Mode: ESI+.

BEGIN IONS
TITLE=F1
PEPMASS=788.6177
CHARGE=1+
184.024 100 C7H6NO5+
184.933 5
552.767 30
769.953 5
770.948 6
END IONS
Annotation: Likely the lipid PC 36:1 (C44H86NO8P, [M+H]+). This scan alone may not settle the call. RT 4188 s.

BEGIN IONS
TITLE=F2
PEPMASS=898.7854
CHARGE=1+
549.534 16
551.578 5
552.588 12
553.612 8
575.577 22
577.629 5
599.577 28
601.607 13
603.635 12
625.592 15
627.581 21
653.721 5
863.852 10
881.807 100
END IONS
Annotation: Ion formula probably C57H104NO6+. RT 4220 s.

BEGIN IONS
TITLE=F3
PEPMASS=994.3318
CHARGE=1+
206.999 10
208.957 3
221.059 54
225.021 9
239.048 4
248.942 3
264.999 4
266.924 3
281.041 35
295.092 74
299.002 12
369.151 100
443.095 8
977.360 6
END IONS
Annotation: Reads as siloxane background ion. This scan alone may not settle the call. RT 4095 s.

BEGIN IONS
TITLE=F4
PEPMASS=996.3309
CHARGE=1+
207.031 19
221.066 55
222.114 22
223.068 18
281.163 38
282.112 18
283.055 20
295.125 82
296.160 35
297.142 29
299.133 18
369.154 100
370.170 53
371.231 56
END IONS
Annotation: Reads as siloxane background ion. This scan alone may not settle the call. RT 4095 s.

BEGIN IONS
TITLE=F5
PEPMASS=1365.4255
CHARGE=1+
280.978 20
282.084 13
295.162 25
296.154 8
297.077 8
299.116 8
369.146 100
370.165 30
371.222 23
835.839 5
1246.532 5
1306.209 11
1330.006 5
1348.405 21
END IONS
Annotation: Reads as siloxane background ion. This scan alone may not settle the call. RT 4246 s.

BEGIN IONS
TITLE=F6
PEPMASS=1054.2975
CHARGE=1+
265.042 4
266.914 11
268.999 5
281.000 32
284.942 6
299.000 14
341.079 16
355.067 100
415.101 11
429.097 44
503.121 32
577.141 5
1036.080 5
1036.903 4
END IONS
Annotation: Reads as siloxane background ion. This scan alone may not settle the call. RT 4102 s.

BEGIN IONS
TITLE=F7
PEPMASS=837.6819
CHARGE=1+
146.982 10 C2H5NaO4P+
184.074 7
614.623 2
632.635 2
654.616 100
778.608 43 C44H86NNaO6P+ (loss of C3H9N)
837.683 4 C47H95N2NaO6P+ (precursor)
END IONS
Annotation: Likely the lipid SM 42:1;O2 (C47H95N2O6P, [M+Na]+). RT 4090 s.

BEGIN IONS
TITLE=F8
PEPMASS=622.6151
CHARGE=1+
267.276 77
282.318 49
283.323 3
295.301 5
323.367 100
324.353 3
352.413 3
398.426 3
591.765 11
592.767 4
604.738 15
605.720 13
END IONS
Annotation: Ion formula probably C40H80NO3+. This scan alone may not settle the call. RT 4149 s.

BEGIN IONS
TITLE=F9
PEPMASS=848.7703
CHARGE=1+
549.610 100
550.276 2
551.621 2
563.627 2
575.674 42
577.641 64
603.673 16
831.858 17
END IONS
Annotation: Ion formula C53H102NO6+; adduct and structure open. This scan alone may not settle the call. RT 4237 s.

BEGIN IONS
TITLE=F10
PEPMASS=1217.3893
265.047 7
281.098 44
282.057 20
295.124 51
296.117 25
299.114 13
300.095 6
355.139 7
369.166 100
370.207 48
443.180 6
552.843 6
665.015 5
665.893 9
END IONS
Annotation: Reads as siloxane background ion. This scan alone may not settle the call. RT 4198 s.

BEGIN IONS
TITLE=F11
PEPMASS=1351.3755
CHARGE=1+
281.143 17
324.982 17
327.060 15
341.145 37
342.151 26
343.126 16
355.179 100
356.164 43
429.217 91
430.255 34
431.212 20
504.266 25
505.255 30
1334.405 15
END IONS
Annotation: Reads as siloxane background ion. This scan alone may not settle the call. RT 4237 s.

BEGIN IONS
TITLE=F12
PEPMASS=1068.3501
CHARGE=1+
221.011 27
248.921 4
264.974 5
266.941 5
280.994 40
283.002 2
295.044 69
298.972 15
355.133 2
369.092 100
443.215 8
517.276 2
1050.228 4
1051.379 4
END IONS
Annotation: Reads as siloxane background ion. This scan alone may not settle the call. RT 4131 s.

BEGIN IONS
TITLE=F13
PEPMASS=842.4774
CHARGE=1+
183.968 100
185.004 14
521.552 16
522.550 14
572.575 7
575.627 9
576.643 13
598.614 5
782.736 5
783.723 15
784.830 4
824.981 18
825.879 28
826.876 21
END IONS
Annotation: Ion formula probably C41H64N9O10+. This scan alone may not settle the call. Much of the strong signal is not assigned to this ion. RT 4125 s.

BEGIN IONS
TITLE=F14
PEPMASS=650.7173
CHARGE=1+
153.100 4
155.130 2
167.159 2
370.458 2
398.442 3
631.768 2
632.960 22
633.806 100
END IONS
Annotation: Reads as inorganic or metal-containing ion. This scan alone may not settle the call. RT 4216 s.

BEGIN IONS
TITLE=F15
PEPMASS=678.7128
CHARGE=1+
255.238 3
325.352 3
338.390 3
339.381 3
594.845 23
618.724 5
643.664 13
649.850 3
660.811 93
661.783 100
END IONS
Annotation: Ion formula probably C45H92NO2+. This scan alone may not settle the call. RT 4126 s.

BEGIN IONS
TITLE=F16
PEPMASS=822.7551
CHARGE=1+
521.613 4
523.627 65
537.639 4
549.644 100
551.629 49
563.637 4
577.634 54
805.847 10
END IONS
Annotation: Ion formula C51H100NO6+; adduct and structure open. This scan alone may not settle the call. RT 4234 s.

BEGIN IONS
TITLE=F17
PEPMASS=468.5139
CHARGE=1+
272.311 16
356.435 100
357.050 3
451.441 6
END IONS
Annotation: Ion formula C31H66NO+; adduct and structure open. This scan alone may not settle the call. RT 4213 s.

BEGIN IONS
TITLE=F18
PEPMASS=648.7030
312.327 1 C20H42NO+
340.358 10 C22H46NO+
341.361 2
354.374 1 C23H48NO+
648.702 100 C44H90NO+ (precursor)
END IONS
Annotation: Tentatively N-docosyldocosanamide, CCCCCCCCCCCCCCCCCCCCCCNC(=O)CCCCCCCCCCCCCCCCCCCCC or a related isomer (C44H89NO, [M+H]+). RT 4238 s.
Ranked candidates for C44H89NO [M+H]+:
N-docosyldocosanamide, CCCCCCCCCCCCCCCCCCCCCCNC(=O)CCCCCCCCCCCCCCCCCCCCC (0.51)
not listed (0.49)

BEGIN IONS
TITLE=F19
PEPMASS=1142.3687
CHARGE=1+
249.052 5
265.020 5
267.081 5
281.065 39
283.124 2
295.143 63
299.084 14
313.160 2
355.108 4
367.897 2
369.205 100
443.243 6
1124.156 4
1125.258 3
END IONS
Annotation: Reads as siloxane background ion. This scan alone may not settle the call. RT 4170 s.

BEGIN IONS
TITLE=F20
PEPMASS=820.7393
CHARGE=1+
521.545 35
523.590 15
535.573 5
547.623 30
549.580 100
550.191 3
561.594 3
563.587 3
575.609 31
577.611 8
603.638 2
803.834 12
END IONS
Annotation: Ion formula C51H98NO6+; adduct and structure open. This scan alone may not settle the call. RT 4191 s.

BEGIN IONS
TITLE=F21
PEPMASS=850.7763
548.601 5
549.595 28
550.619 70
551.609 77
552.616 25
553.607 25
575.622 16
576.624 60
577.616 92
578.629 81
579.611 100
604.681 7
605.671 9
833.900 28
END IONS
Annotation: Ion formula probably C53H102NO6+. What was isolated is the M+2 isotope of that ion. RT 4245 s.

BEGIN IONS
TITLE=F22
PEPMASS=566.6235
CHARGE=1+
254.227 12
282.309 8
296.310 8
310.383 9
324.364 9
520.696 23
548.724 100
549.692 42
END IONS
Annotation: Ion formula C38H80NO+; adduct and structure open. This scan alone may not settle the call. RT 4240 s.

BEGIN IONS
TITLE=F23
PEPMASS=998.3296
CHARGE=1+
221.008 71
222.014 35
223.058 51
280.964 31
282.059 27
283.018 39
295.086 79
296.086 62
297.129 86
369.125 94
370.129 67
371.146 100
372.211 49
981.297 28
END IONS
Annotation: Reads as siloxane background ion. This scan alone may not settle the call. RT 4097 s.

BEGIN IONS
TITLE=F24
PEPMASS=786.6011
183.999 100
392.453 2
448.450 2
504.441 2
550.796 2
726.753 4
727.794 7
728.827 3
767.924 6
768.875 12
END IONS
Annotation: Ion formula probably C44H85NO8P+. This scan alone may not settle the call. RT 4119 s.

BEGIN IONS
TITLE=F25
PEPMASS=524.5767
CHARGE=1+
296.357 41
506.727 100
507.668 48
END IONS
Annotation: Ion formula probably C35H74NO+. RT 4248 s.

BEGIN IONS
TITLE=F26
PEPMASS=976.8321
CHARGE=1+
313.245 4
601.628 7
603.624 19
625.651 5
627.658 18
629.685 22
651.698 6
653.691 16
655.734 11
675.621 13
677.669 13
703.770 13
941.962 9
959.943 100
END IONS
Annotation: Ion formula probably C63H110NO6+. RT 4256 s.

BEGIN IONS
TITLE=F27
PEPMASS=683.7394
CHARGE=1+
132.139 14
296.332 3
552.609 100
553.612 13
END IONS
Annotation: Reads as inorganic or metal-containing ion. RT 4174 s.

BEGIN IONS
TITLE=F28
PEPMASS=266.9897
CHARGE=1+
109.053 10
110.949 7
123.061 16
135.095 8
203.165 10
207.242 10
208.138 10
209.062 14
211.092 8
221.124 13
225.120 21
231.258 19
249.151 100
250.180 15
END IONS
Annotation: Reads as inorganic or metal-containing ion. This scan alone may not settle the call. RT 4118 s.

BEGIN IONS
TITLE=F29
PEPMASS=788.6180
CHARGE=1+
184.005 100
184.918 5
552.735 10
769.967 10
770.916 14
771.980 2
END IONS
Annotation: Ion formula probably C44H87NO8P+. This scan alone may not settle the call. Much of the strong signal is not assigned to this ion. RT 4254 s.

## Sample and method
Organism or sample type: Homo sapiens
Instrument: LTQ Orbitrap Velos
Sample metadata: method: lipidomics LC-MS/MS, positive mode, HSS T3, LTQ Orbitrap Velos; treatment: icMERS-CoV infection; material: primary lung fibroblasts; time: 12 h
Dataset: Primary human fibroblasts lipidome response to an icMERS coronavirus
